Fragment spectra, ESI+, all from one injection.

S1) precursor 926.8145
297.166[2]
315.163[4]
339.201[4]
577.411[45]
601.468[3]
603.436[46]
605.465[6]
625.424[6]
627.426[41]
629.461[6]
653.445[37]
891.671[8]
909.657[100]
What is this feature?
Ion formula probably C59H108NO6+. A better scan would help confirm this. Some main peaks are unassigned, so the spectrum may be mixed. Eluted at 27.9 min.

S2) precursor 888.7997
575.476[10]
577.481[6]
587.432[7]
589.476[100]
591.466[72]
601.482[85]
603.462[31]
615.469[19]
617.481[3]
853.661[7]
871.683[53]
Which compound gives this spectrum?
Ion formula probably C56H106NO6+. A better scan would help confirm this. Some main peaks are unassigned, so the spectrum may be mixed. Eluted at 27.9 min.

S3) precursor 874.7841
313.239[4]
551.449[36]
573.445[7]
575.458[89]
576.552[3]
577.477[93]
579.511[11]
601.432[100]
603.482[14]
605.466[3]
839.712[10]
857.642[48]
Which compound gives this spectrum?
Ion formula probably C55H104NO6+. Some main peaks are unassigned, so the spectrum may be mixed. Eluted at 27.9 min.

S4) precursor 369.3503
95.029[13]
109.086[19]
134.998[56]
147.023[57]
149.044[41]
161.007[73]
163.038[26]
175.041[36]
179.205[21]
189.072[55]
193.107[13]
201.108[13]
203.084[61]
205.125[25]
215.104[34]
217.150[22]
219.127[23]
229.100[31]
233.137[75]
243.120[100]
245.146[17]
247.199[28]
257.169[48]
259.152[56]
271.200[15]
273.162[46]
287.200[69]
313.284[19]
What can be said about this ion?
Ion formula C27H45+; adduct and structure open. A better scan would help confirm this. Some main peaks are unassigned, so the spectrum may be mixed. Eluted at 28.0 min.

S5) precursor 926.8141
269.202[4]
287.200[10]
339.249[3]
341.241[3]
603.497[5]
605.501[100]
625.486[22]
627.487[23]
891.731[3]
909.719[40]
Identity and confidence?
Ion formula probably C59H108NO6+. A better scan would help confirm this. Eluted at 28.0 min.
Peak formulas, by exact mass: 627.487: C39H65NO5+• | 605.501: C37H67NO5+• | 603.497: C38H67O5+ | 287.200: C19H27O2+

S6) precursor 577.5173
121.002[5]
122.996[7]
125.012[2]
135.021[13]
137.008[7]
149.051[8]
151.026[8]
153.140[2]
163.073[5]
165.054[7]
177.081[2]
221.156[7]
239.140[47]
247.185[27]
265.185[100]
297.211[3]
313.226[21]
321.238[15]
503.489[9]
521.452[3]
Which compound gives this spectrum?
Ion formula C37H69O4+; adduct and structure open. A better scan would help confirm this. Some main peaks are unassigned, so the spectrum may be mixed. Eluted at 28.1 min.

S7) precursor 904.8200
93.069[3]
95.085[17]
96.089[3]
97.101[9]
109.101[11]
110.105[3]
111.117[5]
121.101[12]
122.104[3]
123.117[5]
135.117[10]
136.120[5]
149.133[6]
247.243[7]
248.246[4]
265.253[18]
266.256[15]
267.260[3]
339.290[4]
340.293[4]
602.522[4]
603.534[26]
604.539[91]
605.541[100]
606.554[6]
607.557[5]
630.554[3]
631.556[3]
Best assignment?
Ion formula C57H108NO6+; adduct and structure open. The selected precursor is its M+2 isotope peak. Eluted at 28.1 min.

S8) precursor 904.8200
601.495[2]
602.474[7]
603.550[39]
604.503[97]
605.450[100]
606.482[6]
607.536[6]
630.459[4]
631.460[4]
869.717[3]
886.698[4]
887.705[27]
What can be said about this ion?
Ion formula probably C57H108NO6+. The selected precursor is its M+2 isotope peak. Eluted at 28.1 min.

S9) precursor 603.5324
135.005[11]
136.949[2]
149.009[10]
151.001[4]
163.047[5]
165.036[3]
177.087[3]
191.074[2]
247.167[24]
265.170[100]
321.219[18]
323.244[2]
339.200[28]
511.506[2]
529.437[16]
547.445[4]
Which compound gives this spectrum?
Ion formula probably C39H71O4+. A better scan would help confirm this. Some main peaks are unassigned, so the spectrum may be mixed. Eluted at 28.1 min.

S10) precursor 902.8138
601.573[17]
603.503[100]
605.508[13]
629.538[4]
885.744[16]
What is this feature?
Ion formula probably C57H108NO6+. A better scan would help confirm this. Eluted at 28.1 min.

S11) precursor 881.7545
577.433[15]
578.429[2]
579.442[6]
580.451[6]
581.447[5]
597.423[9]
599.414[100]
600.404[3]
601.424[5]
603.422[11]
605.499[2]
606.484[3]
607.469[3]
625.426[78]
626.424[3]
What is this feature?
Ion formula C55H102NaO6+; adduct and structure open. A better scan would help confirm this. Some main peaks are unassigned, so the spectrum may be mixed. Eluted at 28.1 min.

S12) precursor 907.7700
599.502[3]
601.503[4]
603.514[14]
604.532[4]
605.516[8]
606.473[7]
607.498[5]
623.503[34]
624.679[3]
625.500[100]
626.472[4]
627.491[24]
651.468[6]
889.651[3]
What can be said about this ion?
Ion formula C57H104NaO6+; adduct and structure open. A better scan would help confirm this. Eluted at 28.1 min.

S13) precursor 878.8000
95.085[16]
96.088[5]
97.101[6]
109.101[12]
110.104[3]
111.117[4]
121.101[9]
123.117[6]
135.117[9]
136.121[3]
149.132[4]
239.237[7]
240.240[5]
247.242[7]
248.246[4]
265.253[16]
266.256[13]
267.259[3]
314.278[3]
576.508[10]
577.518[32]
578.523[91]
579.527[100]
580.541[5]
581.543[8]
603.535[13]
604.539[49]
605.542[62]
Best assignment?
Fragments with one fitting formula: 135.117 C10H15+, 123.117 C9H15+, 121.101 C9H13+, 109.101 C8H13+, 97.101 C7H13+, 95.085 C7H11+. Formula: undetermined. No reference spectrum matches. Eluted at 28.1 min.

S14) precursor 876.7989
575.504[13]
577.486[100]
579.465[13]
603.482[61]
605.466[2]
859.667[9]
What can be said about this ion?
Ion formula C55H106NO6+; adduct and structure open. A better scan would help confirm this. Eluted at 28.2 min.

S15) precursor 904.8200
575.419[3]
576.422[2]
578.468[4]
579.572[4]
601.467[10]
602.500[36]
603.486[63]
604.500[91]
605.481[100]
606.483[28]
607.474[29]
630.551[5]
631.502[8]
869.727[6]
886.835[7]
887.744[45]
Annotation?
Ion formula probably C57H108NO6+. The selected precursor is its M+2 isotope peak. Eluted at 28.2 min.

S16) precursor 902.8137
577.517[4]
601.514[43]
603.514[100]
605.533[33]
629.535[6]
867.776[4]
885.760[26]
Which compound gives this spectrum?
Ion formula probably C57H108NO6+. A better scan would help confirm this. Some main peaks are unassigned, so the spectrum may be mixed. Eluted at 28.2 min.

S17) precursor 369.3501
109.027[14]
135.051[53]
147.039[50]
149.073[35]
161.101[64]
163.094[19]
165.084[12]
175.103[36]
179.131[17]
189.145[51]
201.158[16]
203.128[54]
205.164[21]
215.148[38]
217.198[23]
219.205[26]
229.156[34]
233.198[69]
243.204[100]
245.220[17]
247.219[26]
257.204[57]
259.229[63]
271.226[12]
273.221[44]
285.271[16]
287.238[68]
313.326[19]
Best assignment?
Ion formula C27H45+; adduct and structure open. A better scan would help confirm this. Some main peaks are unassigned, so the spectrum may be mixed. Eluted at 28.2 min.

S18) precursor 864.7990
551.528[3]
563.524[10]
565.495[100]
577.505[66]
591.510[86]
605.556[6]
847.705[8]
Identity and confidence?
Ion formula probably C54H106NO6+. Some main peaks are unassigned, so the spectrum may be mixed. Eluted at 28.2 min.

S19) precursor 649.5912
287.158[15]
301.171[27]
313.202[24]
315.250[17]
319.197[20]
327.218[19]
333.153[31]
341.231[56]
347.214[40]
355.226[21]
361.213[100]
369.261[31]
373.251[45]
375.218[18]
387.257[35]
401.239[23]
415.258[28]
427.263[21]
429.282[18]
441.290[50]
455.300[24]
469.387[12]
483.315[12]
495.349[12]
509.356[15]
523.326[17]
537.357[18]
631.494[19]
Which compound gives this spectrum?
Ion formula probably C45H77O2+. A better scan would help confirm this. Some main peaks are unassigned, so the spectrum may be mixed. Eluted at 28.3 min.

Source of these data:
Acquired on: LTQ Velos ETD
Run type: pooled QC
Method: LC-MS/MS lipidomics positive mode
Data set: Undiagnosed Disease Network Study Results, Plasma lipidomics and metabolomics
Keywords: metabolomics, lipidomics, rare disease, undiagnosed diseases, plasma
